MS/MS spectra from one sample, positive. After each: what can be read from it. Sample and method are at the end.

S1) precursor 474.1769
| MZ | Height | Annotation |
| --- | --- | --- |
| 232.097 | 999 | C13H14NO3+ |
| 474.175 | 477 | C24H28NO9+ precursor |
| 234.112 | 377 | C13H16NO3+ |
| 424.138 | 133 |  |
| 218.081 | 98 | C12H12NO3+ |
| 456.165 | 91 | C24H26NO8+ (H2O lost) |
| 188.071 | 75 | C11H10NO2+ |
| 233.106 | 70 |  |
| 396.146 | 59 | C22H22NO6+ (C2H6O3 lost) |
| 220.097 | 43 | C12H14NO3+ |
| 202.086 | 41 | C12H12NO2+ |
Ion formula probably C24H28NO9+. Estimated probability 0.53. tR 2.4 min.

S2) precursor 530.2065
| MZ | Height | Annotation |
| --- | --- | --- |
| 229.122 | 999 | C15H17O2+ |
| 199.112 | 547 | C14H15O+ |
| 122.027 | 281 | C3H8NO2S+ |
| 274.107 | 198 | C15H16NO4+ |
| 229.089 | 113 | C17H11N+• |
| 188.071 | 108 | C11H10NO2+ |
| 530.202 | 99 | C24H36NO10S+ precursor |
| 201.128 | 72 | C14H17O+ |
| 350.142 | 70 | C18H24NO4S+ |
| 276.122 | 57 |  |
| 230.127 | 56 |  |
| 87.044 | 55 | C4H7O2+ |
| 247.097 | 52 | C14H15O4+ |
| 231.134 | 50 |  |
Likely formula C24H35NO10S ([M+H]+, ion C24H36NO10S+). Class: Organooxygen compounds. Estimated probability 0.82. tR 2.9 min.

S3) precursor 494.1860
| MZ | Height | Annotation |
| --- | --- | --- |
| 85.029 | 999 | C4H5O2+ |
| 129.055 | 523 | C6H9O3+ |
| 169.049 | 203 | C8H9O4+ |
| 83.050 | 133 | C5H7O+ |
| 111.044 | 101 | C6H7O2+ |
| 151.039 | 95 | C8H7O3+ |
| 147.065 | 72 | C6H11O4+ |
| 75.045 | 49 | C3H7O2+ |
| 125.059 | 44 | C7H9O2+ |
[M+NH4]+ of C20H28O13; a weak lead is COc1cc(C(=O)O)ccc1OC1OC(CO)C(O)C(O)C1OC1OC(C)C(O)C(O)C1O or something close to it. Class: Tannins. Estimated probability 0.53. tR 2.5 min.

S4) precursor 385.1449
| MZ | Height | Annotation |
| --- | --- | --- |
| 385.145 | 999 | C16H26NaO9+ precursor |
| 367.136 | 789 | C16H24NaO8+ (H2O lost) |
| 203.052 | 621 | C6H12NaO6+ |
| 121.102 | 170 | C9H13+ |
| 323.147 | 50 | C15H24NaO6+ (CH2O3 lost) |
| 193.050 | 48 | C10H9O4+ |
| 93.070 | 44 | C7H9+ |
| 218.126 | 40 |  |
| 175.039 | 39 | C10H7O3+ |
| 246.121 | 32 |  |
[M+Na]+ of C16H26O9; a weak lead is CC1=C(COC2OC(CO)C(O)C(O)C2O)C(C(CO)C(=O)O)CC1 or something close to it. Estimated probability 0.57. tR 2.9 min.
Structure candidates for C16H26O9 [M+Na]+, most likely first: CC1=C(COC2OC(CO)C(O)C(O)C2O)C(C(CO)C(=O)O)CC1, p=0.28 | other, p=0.72

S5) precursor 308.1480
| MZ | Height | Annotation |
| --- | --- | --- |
| 308.149 | 999 | C16H22NO5+ precursor |
| 190.086 | 306 | C11H12NO2+ |
| 222.112 | 277 | C12H16NO3+ (C4H6O2 lost) |
| 87.045 | 175 | C4H7O2+ |
| 267.084 | 151 |  |
| 158.060 | 132 | C10H8NO+ |
| 249.073 | 89 |  |
| 217.047 | 63 |  |
| 276.123 | 52 | C15H18NO4+ (CH4O lost) |
| 221.078 | 52 |  |
| 231.062 | 50 |  |
| 203.068 | 30 |  |
| 276.087 | 25 |  |
| 111.044 | 24 | C6H7O2+ |
Ion formula probably C16H22NO5+. This scan alone may not settle the call. Estimated probability 0.89. tR 2.5 min.

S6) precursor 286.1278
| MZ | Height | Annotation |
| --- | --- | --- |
| 209.044 | 999 | C10H9O5+ (C3H11NO lost) |
| 241.070 | 233 | C11H13O6+ (C2H7N lost) |
| 227.055 | 181 | C10H11O6+ (C3H9N lost) |
| 191.034 | 143 | C10H7O4+ (C3H13NO2 lost) |
| 163.039 | 58 |  |
| 123.044 | 48 | C7H7O2+ |
Likely formula C13H16O6 ([M+NH4]+, ion C13H20NO6+). Estimated probability 0.89. tR 2.5 min.

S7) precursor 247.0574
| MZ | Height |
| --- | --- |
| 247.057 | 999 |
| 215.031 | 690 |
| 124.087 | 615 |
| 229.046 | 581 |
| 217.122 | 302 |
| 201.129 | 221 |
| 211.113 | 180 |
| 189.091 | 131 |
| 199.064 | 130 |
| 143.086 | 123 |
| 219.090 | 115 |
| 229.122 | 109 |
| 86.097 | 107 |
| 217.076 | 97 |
Neutral losses: H2O to 229.046, CH4O to 215.031. Small ions: 124.087 C6H10N3+. tR 2.7 min.

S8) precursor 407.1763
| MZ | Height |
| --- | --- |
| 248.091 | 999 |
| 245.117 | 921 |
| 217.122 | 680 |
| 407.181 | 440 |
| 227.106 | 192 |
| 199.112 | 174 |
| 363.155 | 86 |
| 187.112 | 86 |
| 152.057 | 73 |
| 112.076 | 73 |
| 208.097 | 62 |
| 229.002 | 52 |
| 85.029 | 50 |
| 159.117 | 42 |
Small ions: 112.076 C6H10NO+, 85.029 C4H5O2+. tR 2.6 min.

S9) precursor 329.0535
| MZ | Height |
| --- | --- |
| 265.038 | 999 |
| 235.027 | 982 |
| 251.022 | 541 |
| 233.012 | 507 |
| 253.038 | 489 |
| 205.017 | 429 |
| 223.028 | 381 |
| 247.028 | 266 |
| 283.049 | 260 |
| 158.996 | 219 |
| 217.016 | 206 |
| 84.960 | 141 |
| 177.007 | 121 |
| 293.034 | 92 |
Neutral losses: CH2O2 to 283.049, CH2O2 + H2O to 265.038. Candidate ion formulas, none certain: C10H17O10S+ 0.30. tR 2.4 min.

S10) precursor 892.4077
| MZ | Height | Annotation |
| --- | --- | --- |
| 147.044 | 999 | C9H7O2+ |
| 191.070 | 232 | C11H11O3+ |
| 155.118 | 193 | C8H15N2O+ |
| 292.201 | 160 |  |
| 157.133 | 147 | C8H17N2O+ |
| 119.049 | 56 | C8H7O+ |
| 275.175 | 53 | C16H23N2O2+ |
| 114.092 | 51 | C6H12NO+ |
| 177.054 | 44 | C10H9O3+ |
| 218.119 | 44 |  |
Ion formula probably C43H62N3O17+. Estimated probability 0.68. tR 2.7 min.

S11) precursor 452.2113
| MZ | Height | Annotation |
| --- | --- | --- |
| 209.081 | 999 | C11H13O4+ |
| 177.054 | 188 | C10H9O3+ |
| 195.065 | 155 | C10H11O4+ |
| 149.060 | 70 | C9H9O2+ |
[M+NH4]+ of C19H30O11; a weak lead is 7-O-Ethylmorroniside, CCOC1CC2C(C(=O)OC)=COC(OC3OC(CO)C(O)C(O)C3O)C2C(C)O1 or something close to it. Class: Prenol lipids. Estimated probability 0.51. tR 2.8 min.
Structure candidates for C19H30O11 [M+NH4]+, most likely first: 7-O-Ethylmorroniside, CCOC1CC2C(C(=O)OC)=COC(OC3OC(CO)C(O)C(O)C3O)C2C(C)O1, p=0.36 | Secologanin dimethyl acetal, C=CC1C(OC2OC(CO)C(O)C(O)C2O)OC=C(C(=O)OC)C1CC(OC)OC, p=0.04 | CCOC1CC(C)(O)C2C(OC3OC(CO)C(O)C(O)C3O)OC=C(C(=O)OC)C12 (in silico), p=0.04 | CCOC1(C)CC(O)C2C(C(=O)OC)=COC(OC3OC(CO)C(O)C(O)C3O)C21 (in silico), p=0.03 | other, p=0.53

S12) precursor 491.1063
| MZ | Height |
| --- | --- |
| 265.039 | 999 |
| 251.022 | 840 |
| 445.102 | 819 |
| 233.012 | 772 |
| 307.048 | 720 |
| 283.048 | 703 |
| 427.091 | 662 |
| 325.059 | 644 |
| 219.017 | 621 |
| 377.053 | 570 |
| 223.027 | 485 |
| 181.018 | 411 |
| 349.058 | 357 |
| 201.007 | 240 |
Reads as metal adduct ion. Estimated probability 0.52. tR 2.9 min.

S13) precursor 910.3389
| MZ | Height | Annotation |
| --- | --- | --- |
| 85.029 | 999 | C4H5O2+ |
| 145.049 | 754 | C6H9O4+ |
| 127.039 | 436 | C6H7O3+ |
| 209.081 | 354 | C11H13O4+ |
| 97.029 | 301 | C5H5O2+ |
| 325.113 | 206 | C12H21O10+ |
| 163.060 | 172 | C6H11O5+ |
| 177.055 | 158 | C10H9O3+ |
| 191.070 | 141 | C11H11O3+ |
| 109.029 | 122 | C6H5O2+ |
| 195.064 | 63 |  |
| 149.060 | 56 | C9H9O2+ |
| 91.039 | 56 | C3H7O3+ |
| 99.044 | 53 | C5H7O2+ |
Likely formula C35H56O26 ([M+NH4]+, ion C35H60NO26+). Estimated probability 0.73. tR 2.6 min.

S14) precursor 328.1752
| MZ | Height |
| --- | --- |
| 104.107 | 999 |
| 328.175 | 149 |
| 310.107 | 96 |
Small ions: 104.107 C5H14NO+. Candidate ion formulas, none certain: C16H26NO6+ 0.55. tR 2.6 min.

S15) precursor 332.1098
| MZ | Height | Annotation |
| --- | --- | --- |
| 270.110 | 999 | C14H17NNaO3+ (CH2O3 lost) |
| 248.128 | 420 | C14H18NO3+ (CHNaO3 lost) |
| 252.099 | 415 | C14H15NNaO2+ (CH4O4 lost) |
| 288.084 | 172 | C13H15NNaO5+ (C2H4O lost) |
| 332.111 | 93 | C15H19NNaO6+ precursor |
| 230.117 | 84 | C14H16NO2+ |
| 244.094 | 79 | C12H15NNaO3+ (C3H4O3 lost) |
Ion formula probably C15H19NNaO6+. Estimated probability 0.60. tR 2.4 min.

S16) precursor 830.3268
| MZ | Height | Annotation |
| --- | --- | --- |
| 209.081 | 999 | C11H13O4+ |
| 177.054 | 152 | C10H9O3+ |
| 195.065 | 112 | C10H11O4+ |
| 149.060 | 41 | C9H9O2+ |
Likely formula C17H26O11 ([2M+NH4]+, ion C34H56NO22+). Class: Prenol lipids. This ion alone may not settle the call. Estimated probability 0.83. tR 2.8 min.

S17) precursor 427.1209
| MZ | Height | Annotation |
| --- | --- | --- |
| 201.127 | 999 | C14H17O+ |
| 187.111 | 719 | C13H15O+ |
| 189.127 | 636 | C13H17O+ |
| 217.122 | 630 | C14H17O2+ |
| 159.117 | 519 | C12H15+ |
| 247.132 | 367 | C15H19O3+ |
| 229.122 | 353 | C15H17O2+ |
| 173.132 | 313 | C13H17+ |
| 175.112 | 313 | C12H15O+ |
| 161.096 | 295 | C11H13O+ |
| 85.029 | 286 | C4H5O2+ |
| 265.143 | 268 | C15H21O4+ |
| 173.096 | 253 | C12H13O+ |
| 199.112 | 236 | C14H15O+ |
[M+Na]+ of C17H24O11; a weak lead is Theviridoside, COC(=O)C1=COC(OC2OC(CO)C(O)C(O)C2O)C2C(CO)=CCC12O or something close to it. Estimated probability 0.56. tR 2.7 min.
Structure candidates for C17H24O11 [M+Na]+, most likely first: Theviridoside, COC(=O)C1=COC(OC2OC(CO)C(O)C(O)C2O)C2C(CO)=CCC12O, p=0.20 | hastatoside, COC(=O)C1=COC(OC2OC(CO)C(O)C(O)C2O)C2C(C)CC(=O)C12O, p=0.06 | gardenoside, COC(=O)C1=COC(OC2OC(CO)C(O)C(O)C2O)C2C1C=CC2(O)CO, p=0.06 | COC(=O)C1=COC(OC2OC(CO)C(O)C(O)C2O)C2C1(O)CC1OC12C, p=0.05 | other, p=0.63

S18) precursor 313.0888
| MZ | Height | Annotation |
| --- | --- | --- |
| 235.057 | 999 | C10H12NaO5+ (C2H6O3 lost) |
| 313.089 | 427 | C12H18NaO8+ precursor |
| 281.063 | 315 | C11H14NaO7+ (CH4O lost) |
| 251.966 | 239 |  |
| 248.900 | 143 |  |
| 225.987 | 133 |  |
| 295.079 | 112 | C12H16NaO7+ (H2O lost) |
| 207.063 | 94 | C9H12NaO4+ |
| 174.900 | 82 |  |
| 192.911 | 72 |  |
| 84.960 | 69 |  |
| 263.053 | 63 |  |
| 220.906 | 62 |  |
| 230.890 | 61 |  |
Ion formula probably C12H18NaO8+. This ion alone may not settle the call. Estimated probability 0.69. tR 2.4 min.

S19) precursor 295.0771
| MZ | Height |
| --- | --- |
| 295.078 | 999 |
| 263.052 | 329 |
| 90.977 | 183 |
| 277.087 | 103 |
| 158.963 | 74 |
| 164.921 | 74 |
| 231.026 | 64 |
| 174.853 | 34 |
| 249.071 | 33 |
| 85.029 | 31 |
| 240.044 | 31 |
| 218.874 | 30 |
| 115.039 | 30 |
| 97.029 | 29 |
Neutral losses: CH4O to 263.052. Small ions: 115.039 C5H7O3+, 97.029 C5H5O2+, 85.029 C4H5O2+. tR 2.5 min.

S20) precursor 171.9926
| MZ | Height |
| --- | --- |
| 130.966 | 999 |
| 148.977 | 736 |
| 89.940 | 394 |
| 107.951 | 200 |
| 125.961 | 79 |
Reads as inorganic or metal-containing ion. Estimated probability 0.80. tR 2.4 min.

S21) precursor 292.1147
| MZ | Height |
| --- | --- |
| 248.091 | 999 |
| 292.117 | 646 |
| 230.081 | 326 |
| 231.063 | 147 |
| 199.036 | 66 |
Ion formula probably C13H19NNaO5+. This ion alone may not settle the call. tR 2.9 min.

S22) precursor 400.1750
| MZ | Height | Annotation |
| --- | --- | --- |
| 400.175 | 999 | C22H26NO6+ precursor |
| 277.130 | 632 | C15H19NO4+• |
| 350.138 | 210 | C21H20NO4+ (CH6O2 lost) |
| 192.102 | 199 | C11H14NO2+ |
| 259.120 | 179 | C15H17NO3+• |
| 218.117 | 173 | C13H16NO2+ |
| 234.112 | 162 | C13H16NO3+ |
| 368.149 | 155 | C21H22NO5+ (CH4O lost) |
| 177.054 | 121 | C10H9O3+ |
| 262.106 | 120 |  |
| 149.060 | 98 | C9H9O2+ |
| 356.185 | 83 | C21H26NO4+ (CO2 lost) |
| 191.094 | 73 | C11H13NO2+• |
| 175.099 | 70 | C11H13NO+• |
Ion formula probably C22H26NO6+. Estimated probability 0.87. tR 2.9 min.

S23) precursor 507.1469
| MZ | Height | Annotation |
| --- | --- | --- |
| 247.057 | 999 | C11H12NaO5+ |
| 265.068 | 331 | C11H14NaO6+ |
| 215.031 | 153 | C10H8NaO4+ |
| 229.047 | 87 | C11H10NaO4+ |
Ion formula probably C22H28NaO12+. Estimated probability 0.68. tR 2.5 min.

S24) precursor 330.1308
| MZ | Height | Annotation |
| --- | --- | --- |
| 286.141 | 999 | C15H21NNaO3+ (CO2 lost) |
| 330.131 | 614 | C16H21NNaO5+ precursor |
| 230.080 | 144 |  |
| 268.132 | 136 | C15H19NNaO2+ (CH2O3 lost) |
| 237.910 | 96 |  |
| 86.097 | 79 | C5H12N+ |
| 265.904 | 43 |  |
Likely formula C16H21NO5 ([M+Na]+, ion C16H21NNaO5+). This ion alone may not settle the call. Estimated probability 0.83. tR 2.9 min.

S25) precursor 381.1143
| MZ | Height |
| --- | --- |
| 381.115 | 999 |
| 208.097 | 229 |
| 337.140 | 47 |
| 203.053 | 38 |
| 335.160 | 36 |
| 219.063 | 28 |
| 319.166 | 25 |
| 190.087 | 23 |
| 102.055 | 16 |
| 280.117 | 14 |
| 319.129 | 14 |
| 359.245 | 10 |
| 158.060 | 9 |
Ion formula probably C16H22NaO9+. This scan alone may not settle the call. tR 2.5 min.

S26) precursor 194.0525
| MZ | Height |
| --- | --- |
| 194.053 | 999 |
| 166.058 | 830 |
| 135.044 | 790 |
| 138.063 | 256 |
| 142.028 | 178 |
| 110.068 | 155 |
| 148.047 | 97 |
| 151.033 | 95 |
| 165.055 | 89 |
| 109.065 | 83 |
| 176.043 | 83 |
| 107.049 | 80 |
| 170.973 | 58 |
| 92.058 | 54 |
Composition C10H9O4+; not identified further. What was isolated is the M+1 isotope of that ion. tR 2.5 min.

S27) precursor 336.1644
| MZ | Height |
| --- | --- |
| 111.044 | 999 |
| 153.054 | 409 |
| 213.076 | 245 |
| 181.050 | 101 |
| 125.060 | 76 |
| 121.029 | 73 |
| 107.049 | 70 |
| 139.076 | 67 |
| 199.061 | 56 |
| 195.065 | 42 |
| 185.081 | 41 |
Small ions: 153.054 C8H9O3+, 139.076 C8H11O2+, 125.060 C7H9O2+, 111.044 C6H7O2+, 107.049 C7H7O+. tR 2.6 min.

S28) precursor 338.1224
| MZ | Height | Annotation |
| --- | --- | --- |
| 278.102 | 999 | C14H16NO5+ (C2H4O2 lost) |
| 131.034 | 431 | C5H7O4+ |
| 208.097 | 384 | C11H14NO3+ |
| 338.123 | 292 | C16H20NO7+ precursor |
| 260.092 | 103 | C14H14NO4+ (C2H6O3 lost) |
| 103.039 | 46 | C4H7O3+ |
Ion formula probably C16H20NO7+. Estimated probability 0.58. tR 2.8 min.

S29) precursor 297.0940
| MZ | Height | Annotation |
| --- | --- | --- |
| 297.094 | 999 | C12H18NaO7+ precursor |
| 163.036 | 598 | C7H8NaO3+ |
| 232.928 | 481 |  |
| 265.068 | 365 | C11H14NaO6+ (CH4O lost) |
| 214.917 | 186 |  |
| 195.062 | 161 | C8H12NaO4+ |
| 158.928 | 111 |  |
| 250.938 | 97 |  |
| 186.923 | 80 |  |
| 84.960 | 77 |  |
| 204.933 | 65 |  |
| 279.083 | 51 |  |
| 120.081 | 41 |  |
| 233.042 | 30 |  |
Likely formula C12H18O7 ([M+Na]+, ion C12H18NaO7+). This scan alone may not settle the call. Estimated probability 0.92. tR 2.7 min.

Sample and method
Sample origin: Stachytarpheta cayennensis
Acquired on: Q Exactive
This injection: extract: methanol-water (4:1); material: plant; method: C18 reverse phase, positive mode, Q Exactive; latitude and longitude as deposited: 21.59 N, 157.96 W
Study: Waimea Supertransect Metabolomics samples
